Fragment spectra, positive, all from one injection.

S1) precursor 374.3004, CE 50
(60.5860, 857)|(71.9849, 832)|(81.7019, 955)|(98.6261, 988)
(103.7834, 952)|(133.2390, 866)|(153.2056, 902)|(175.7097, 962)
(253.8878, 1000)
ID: Tentative composition C19H40N3O4+. This scan alone may not settle the call. Some main peaks are unassigned, so the spectrum may be mixed. Retention time: 11.4 min.

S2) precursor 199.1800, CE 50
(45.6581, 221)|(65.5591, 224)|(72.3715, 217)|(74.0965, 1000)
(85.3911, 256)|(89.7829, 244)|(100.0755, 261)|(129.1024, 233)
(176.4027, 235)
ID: Likely formula C11H22N2O ([M+H]+, ion C11H23N2O+). Likely class: Organic carbonic acids and derivatives. Retention time: 11.4 min.
Fragment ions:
m/z 129.1024 C6H13N2O+ (C5H10 lost)
m/z 100.0755 C5H10NO+ (C6H13N lost)
m/z 74.0965 C4H12N+
Ranked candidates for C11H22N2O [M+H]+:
3-cyclohexyl-1,1-diethylurea, CCN(CC)C(=O)NC1CCCCC1 (26%)
something else (74%)

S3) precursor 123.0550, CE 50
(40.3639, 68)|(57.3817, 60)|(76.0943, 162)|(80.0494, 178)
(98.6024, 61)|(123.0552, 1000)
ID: The ion is C6H7N2O+. This scan alone may not settle the call. Retention time: 11.4 min.

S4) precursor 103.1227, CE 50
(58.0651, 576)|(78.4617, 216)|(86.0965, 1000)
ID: Likely formula C5H14N2 ([M+H]+, ion C5H15N2+). Likely class: Organonitrogen compounds. Retention time: 11.4 min.
Fragment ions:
m/z 86.0965 C5H12N+ (NH3 lost)
m/z 58.0651 C3H8N+ (C2H7N lost)
Ranked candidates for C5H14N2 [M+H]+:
Dimethylaminopropylamine, CN(C)CCCN (33%)
N'-ethylpropane-1,3-diamine, CCNCCCN (4%)
something else (63%)

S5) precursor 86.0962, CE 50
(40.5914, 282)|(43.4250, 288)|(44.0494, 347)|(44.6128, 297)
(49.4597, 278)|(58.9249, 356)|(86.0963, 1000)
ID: The ion is C5H12N+. This scan alone may not settle the call. Some main peaks are unassigned, so the spectrum may be mixed. Retention time: 11.4 min.

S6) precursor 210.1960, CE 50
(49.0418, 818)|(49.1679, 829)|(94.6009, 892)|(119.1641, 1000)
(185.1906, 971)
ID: Tentative composition C12H24N3+. This scan alone may not settle the call. Some main peaks are unassigned, so the spectrum may be mixed. The spectrum may be mixed. Retention time: 11.4 min.

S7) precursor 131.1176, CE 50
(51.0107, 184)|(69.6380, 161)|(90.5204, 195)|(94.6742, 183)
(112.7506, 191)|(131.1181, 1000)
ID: Tentative composition C6H15N2O+. This scan alone may not settle the call. Retention time: 11.4 min.

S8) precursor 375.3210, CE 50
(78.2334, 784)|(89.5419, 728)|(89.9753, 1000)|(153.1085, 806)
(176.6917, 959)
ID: Tentative composition C20H43N2O4+. This scan alone may not settle the call. Some main peaks are unassigned, so the spectrum may be mixed. Retention time: 11.4 min.

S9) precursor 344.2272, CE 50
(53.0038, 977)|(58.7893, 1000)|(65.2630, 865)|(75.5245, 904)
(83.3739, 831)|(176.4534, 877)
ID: Tentative composition C14H34NO8+. This scan alone may not settle the call. Some main peaks are unassigned, so the spectrum may be mixed. Retention time: 11.4 min.

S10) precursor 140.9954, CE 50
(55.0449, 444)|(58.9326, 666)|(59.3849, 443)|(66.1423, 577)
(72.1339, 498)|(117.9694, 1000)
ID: Likely inorganic or metal-containing ion. The spectrum may be mixed. Retention time: 11.4 min.

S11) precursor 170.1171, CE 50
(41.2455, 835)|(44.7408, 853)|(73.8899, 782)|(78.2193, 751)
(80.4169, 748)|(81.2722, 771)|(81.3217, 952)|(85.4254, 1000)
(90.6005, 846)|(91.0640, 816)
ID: Tentative composition C9H16NO2+. This scan alone may not settle the call. Some main peaks are unassigned, so the spectrum may be mixed. Retention time: 11.5 min.

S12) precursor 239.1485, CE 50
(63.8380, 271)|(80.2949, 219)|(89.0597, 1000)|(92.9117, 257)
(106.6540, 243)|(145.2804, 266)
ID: The ion is C10H23O6+. This scan alone may not settle the call. Some main peaks are unassigned, so the spectrum may be mixed. Retention time: 11.5 min.

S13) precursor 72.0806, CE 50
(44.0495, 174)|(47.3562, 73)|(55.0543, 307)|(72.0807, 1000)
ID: Likely formula C4H9N ([M+H]+, ion C4H10N+). Retention time: 11.5 min.
Fragment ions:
m/z 72.0807 precursor
m/z 55.0543 C4H7+ (NH3 lost)
m/z 44.0495 C2H6N+ (C2H4 lost)
Ranked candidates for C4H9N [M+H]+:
Pyrrolidine, C1CCNC1 (18%)
butan-1-imine, CCCC=N (3%)
something else (79%)

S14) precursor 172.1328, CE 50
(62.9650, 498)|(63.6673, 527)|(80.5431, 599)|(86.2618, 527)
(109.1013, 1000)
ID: The ion is C9H18NO2+. This scan alone may not settle the call. Some main peaks are unassigned, so the spectrum may be mixed. Retention time: 11.5 min.

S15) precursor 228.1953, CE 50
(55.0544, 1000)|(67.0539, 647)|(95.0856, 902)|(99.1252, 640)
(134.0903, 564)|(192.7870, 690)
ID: Tentative composition C13H26NO2+. Retention time: 11.5 min.
Fragment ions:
m/z 95.0856 C7H11+
m/z 67.0539 C5H7+
m/z 55.0544 C4H7+

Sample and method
Mass spectrometer: Thermo Orbitrap Exploris 240
This injection: run type: blank
Data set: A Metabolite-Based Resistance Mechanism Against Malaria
